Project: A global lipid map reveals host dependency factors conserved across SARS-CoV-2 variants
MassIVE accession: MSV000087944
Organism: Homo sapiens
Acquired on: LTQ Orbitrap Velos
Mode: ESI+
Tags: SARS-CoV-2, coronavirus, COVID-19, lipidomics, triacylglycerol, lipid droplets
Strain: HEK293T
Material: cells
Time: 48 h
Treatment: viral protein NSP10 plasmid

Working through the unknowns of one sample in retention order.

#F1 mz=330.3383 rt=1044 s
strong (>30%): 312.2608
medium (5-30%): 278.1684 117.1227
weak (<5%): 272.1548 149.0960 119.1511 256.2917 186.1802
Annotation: The ion is C20H44NO2+. A better scan would help confirm this. Much of the strong signal is not assigned to this ion.

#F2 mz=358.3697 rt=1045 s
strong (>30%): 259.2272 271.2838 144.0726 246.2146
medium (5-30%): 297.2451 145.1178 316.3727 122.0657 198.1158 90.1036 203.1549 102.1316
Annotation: Ion formula probably C22H48NO2+. Much of the strong signal is not assigned to this ion.

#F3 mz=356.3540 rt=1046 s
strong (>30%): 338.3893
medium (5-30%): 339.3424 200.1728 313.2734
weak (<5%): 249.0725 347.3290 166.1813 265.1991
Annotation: Ion formula probably C22H46NO2+. Much of the strong signal is not assigned to this ion.
